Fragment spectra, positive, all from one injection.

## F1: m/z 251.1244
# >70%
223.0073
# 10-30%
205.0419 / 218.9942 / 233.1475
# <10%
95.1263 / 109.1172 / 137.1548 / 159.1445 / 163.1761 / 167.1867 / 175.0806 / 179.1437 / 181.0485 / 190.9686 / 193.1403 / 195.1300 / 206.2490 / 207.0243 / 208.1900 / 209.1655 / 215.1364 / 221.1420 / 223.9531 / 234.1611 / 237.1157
Best ion formula, uncertain: C12H20NaO4+. Another ion of the same compound would help confirm this. Some main peaks are unassigned, so the spectrum may be mixed. RT 8.6 min.

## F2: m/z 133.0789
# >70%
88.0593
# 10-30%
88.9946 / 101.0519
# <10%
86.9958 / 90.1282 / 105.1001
Best ion formula, uncertain: C5H13N2S+. This scan alone may not settle the call. Some main peaks are unassigned, so the spectrum may be mixed. RT 9.6 min.

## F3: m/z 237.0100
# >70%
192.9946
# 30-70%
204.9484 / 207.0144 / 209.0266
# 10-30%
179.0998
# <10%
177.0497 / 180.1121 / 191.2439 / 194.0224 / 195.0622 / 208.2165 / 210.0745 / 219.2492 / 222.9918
Likely inorganic or metal-containing ion. This scan alone may not settle the call. (p = 0.66). RT 13.0 min.

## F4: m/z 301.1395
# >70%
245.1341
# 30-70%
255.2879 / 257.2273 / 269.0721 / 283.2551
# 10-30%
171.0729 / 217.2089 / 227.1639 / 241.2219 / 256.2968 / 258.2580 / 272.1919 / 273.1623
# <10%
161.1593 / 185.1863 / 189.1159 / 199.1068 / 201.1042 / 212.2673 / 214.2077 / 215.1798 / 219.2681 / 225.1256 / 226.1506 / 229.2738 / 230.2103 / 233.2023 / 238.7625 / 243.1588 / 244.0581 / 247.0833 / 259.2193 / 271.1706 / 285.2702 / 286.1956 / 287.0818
Best ion formula, uncertain: C16H22NaO4+. Another ion of the same compound would help confirm this. Some main peaks are unassigned, so the spectrum may be mixed. RT 12.0 min.

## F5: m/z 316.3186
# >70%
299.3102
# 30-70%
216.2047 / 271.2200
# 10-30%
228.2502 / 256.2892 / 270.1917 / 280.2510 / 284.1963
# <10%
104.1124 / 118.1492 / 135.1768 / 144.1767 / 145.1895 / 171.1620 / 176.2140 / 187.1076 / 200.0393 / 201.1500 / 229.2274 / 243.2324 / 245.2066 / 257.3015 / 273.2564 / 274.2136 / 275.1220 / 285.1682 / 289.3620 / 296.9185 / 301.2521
Best ion formula, uncertain: C19H42NO2+. This scan alone may not settle the call. Some main peaks are unassigned, so the spectrum may be mixed. RT 11.2 min.

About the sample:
Organism: Homo sapiens
Mass spectrometer: LTQ Orbitrap Velos (Thermo Scientific)
Study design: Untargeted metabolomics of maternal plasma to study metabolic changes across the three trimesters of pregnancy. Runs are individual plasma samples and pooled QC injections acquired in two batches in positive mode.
Material: maternal plasma
Project: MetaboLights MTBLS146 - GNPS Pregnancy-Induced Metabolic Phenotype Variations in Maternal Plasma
